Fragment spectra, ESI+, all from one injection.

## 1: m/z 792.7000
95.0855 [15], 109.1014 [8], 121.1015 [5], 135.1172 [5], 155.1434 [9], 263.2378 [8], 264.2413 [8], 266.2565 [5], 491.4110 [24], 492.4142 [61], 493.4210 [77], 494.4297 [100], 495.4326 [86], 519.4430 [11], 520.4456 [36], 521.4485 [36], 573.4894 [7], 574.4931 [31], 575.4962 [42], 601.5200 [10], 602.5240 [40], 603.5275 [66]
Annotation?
Best ion formula, uncertain: C49H92NO6+. What was isolated is the M+2 isotope of that ion. RT = 26.1 min

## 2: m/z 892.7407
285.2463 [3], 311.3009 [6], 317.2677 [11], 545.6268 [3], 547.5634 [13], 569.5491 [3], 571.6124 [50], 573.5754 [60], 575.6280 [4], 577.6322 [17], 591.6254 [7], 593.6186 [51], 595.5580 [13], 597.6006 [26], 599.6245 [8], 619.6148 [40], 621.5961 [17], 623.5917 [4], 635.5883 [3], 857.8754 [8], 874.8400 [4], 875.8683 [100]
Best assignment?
Best ion formula, uncertain: C57H98NO6+. RT = 26.3 min

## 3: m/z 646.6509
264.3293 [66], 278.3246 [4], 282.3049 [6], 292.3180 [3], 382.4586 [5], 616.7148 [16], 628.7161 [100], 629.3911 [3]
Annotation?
Ion formula C43H84NO2+; adduct and structure open. A better scan would help confirm this. Some main peaks are unassigned, so the spectrum may be mixed. RT = 25.7 min

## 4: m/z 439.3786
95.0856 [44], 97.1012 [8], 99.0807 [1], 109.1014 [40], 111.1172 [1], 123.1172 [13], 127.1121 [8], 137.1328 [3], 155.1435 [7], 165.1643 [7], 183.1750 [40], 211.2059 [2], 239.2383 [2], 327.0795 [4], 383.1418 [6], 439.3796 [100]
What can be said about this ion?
Best ion formula, uncertain: C27H51O4+. Class: Glycerolipids. RT = 26.0 min.
Annotated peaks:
  439.3796 C27H51O4+ precursor
  211.2059 C14H27O+
  183.1750 C12H23O+
  165.1643 C12H21+
  155.1435 C10H19O+
  137.1328 C10H17+
  127.1121 C8H15O+
  123.1172 C9H15+
  109.1014 C8H13+
  97.1012 C7H13+
  95.0856 C7H11+

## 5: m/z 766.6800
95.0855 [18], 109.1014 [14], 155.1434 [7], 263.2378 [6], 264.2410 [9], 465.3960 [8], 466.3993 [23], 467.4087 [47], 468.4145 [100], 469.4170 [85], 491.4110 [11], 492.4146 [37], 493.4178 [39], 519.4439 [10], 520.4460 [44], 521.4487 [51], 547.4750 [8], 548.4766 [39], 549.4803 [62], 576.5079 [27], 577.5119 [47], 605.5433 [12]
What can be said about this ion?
Best ion formula, uncertain: C47H90NO6+. What was isolated is the M+2 isotope of that ion. RT = 26.1 min

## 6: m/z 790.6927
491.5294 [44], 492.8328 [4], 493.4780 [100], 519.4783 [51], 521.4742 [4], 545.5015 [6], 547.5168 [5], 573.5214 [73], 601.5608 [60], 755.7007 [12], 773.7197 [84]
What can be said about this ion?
Ion formula C49H92NO6+; adduct and structure open. A better scan would help confirm this. RT = 26.0 min

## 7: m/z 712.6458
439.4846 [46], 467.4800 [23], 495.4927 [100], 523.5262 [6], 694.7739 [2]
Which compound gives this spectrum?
Best ion formula, uncertain: C43H86NO6+. A better scan would help confirm this. Some main peaks are unassigned, so the spectrum may be mixed. RT = 25.9 min

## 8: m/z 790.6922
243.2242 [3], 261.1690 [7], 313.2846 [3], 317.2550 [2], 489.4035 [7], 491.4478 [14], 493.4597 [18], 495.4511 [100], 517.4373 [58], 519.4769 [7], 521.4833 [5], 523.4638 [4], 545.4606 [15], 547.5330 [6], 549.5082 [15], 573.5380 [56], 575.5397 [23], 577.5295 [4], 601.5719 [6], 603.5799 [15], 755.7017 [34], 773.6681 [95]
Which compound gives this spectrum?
Best ion formula, uncertain: C49H92NO6+. RT = 26.3 min

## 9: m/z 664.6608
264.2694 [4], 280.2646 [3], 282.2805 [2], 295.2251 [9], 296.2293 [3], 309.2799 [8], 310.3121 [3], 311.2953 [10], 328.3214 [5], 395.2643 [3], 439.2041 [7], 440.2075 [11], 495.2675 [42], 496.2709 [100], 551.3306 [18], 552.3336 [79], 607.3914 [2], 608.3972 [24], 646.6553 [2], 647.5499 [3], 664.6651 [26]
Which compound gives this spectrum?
Best ion formula, uncertain: C43H86NO3+. Some main peaks are unassigned, so the spectrum may be mixed. RT = 25.7 min

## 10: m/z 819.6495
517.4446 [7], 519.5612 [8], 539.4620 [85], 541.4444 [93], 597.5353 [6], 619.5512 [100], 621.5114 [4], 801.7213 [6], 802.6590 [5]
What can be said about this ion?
Ion formula C51H88NaO6+; adduct and structure open. Class: Glycerolipids. A better scan would help confirm this. RT = 25.7 min.
Annotated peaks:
  541.4444 C30H62NaO6+
  517.4446 C30H61O6+

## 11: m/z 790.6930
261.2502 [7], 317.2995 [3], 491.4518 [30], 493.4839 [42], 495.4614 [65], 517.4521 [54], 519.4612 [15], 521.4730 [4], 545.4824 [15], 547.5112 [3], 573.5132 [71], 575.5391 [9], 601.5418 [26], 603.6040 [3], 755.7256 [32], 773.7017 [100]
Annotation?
Ion formula C49H92NO6+; adduct and structure open. A better scan would help confirm this. RT = 26.2 min

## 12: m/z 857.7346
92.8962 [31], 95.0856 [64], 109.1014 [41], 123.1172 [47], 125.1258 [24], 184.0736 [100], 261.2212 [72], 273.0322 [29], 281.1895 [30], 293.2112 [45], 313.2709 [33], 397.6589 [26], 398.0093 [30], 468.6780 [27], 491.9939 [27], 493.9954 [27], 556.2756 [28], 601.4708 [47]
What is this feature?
Small ions: 123.1172 C9H15+, 109.1014 C8H13+, 95.0856 C7H11+. RT = 26.2 min

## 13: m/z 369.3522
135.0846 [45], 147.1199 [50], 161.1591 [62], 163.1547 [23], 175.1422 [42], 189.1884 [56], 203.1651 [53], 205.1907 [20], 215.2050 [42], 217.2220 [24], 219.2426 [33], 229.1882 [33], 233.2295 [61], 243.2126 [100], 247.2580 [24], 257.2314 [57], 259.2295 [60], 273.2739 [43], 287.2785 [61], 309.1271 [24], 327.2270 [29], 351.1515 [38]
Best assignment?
Ion formula C27H45+; adduct and structure open. A better scan would help confirm this. Some main peaks are unassigned, so the spectrum may be mixed. RT = 25.7 min

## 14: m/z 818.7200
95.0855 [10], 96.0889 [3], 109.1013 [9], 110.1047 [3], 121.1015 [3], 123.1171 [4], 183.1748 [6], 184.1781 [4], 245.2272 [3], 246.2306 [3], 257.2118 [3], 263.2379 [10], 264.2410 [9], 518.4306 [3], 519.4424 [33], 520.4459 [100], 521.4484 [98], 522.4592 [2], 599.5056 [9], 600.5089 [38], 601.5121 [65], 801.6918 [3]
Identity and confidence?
Best ion formula, uncertain: C51H94NO6+. What was isolated is the M+2 isotope of that ion. RT = 26.2 min

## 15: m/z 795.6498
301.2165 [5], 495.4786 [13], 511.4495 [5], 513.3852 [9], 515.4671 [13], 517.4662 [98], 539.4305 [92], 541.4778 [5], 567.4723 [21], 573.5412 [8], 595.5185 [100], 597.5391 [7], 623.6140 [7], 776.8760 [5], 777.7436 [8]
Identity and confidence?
Ion formula C49H88NaO6+; adduct and structure open. A better scan would help confirm this. RT = 26.3 min

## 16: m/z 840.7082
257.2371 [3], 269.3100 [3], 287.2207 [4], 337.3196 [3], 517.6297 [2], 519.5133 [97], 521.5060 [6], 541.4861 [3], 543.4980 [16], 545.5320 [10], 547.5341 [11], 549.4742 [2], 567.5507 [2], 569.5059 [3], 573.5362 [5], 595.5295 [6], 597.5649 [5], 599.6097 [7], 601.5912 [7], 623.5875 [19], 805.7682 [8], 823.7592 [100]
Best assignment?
Ion formula C53H94NO6+; adduct and structure open. Class: Glycerolipids. A better scan would help confirm this. RT = 26.0 min.
Annotated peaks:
  601.5912 C41H77O2+
  595.5295 C37H71O5+
  545.5320 C37H69O2+
  543.4980 C33H67O5+
  519.5133 C35H67O2+

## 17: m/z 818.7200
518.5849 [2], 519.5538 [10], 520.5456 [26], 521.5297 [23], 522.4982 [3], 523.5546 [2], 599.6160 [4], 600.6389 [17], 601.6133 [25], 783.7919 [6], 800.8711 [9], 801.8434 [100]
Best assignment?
Best ion formula, uncertain: C51H94NO6+. What was isolated is the M+2 isotope of that ion. RT = 26.2 min

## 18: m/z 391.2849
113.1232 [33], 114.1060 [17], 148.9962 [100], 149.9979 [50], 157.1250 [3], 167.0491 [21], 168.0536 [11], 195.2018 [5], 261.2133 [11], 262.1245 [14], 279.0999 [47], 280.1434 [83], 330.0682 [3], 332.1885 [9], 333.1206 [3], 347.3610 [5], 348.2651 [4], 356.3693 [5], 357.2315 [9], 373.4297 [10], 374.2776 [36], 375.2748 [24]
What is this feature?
Ion formula C24H39O4+; adduct and structure open. A better scan would help confirm this. Some main peaks are unassigned, so the spectrum may be mixed. RT = 25.8 min

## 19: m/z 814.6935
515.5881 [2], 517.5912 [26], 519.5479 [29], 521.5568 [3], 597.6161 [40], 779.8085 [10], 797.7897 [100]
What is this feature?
Ion formula C51H92NO6+; adduct and structure open. A better scan would help confirm this. Some main peaks are unassigned, so the spectrum may be mixed. RT = 25.7 min

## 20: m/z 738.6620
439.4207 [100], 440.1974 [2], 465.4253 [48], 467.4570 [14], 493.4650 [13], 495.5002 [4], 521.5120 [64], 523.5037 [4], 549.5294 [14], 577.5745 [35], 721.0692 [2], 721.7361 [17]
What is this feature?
Ion formula C45H88NO6+; adduct and structure open. A better scan would help confirm this. RT = 26.0 min

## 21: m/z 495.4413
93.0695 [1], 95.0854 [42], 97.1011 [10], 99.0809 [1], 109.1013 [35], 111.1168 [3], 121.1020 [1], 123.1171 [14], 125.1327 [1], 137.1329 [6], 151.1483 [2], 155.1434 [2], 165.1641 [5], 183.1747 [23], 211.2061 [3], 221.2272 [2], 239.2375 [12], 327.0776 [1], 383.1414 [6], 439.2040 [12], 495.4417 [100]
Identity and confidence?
Best ion formula, uncertain: C31H59O4+. RT = 25.9 min.
Annotated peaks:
  495.4417 C31H59O4+ precursor
  239.2375 C16H31O+
  221.2272 C16H29+
  211.2061 C14H27O+
  183.1747 C12H23O+
  165.1641 C12H21+
  155.1434 C10H19O+
  151.1483 C11H19+
  137.1329 C10H17+
  123.1171 C9H15+
  111.1168 C8H15+
  109.1013 C8H13+
  97.1011 C7H13+
  95.0854 C7H11+

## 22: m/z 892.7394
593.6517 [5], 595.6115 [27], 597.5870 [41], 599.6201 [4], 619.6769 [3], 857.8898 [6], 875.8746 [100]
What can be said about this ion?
Best ion formula, uncertain: C57H98NO6+. A better scan would help confirm this. Some main peaks are unassigned, so the spectrum may be mixed. RT = 26.0 min

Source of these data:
Sample origin: Homo sapiens
Mass spectrometer: LTQ Velos ETD
Preparation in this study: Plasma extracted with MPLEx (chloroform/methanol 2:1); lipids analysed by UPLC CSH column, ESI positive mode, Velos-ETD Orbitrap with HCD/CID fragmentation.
Method: LC-MS/MS lipidomics, positive mode
Material: blood plasma
Project: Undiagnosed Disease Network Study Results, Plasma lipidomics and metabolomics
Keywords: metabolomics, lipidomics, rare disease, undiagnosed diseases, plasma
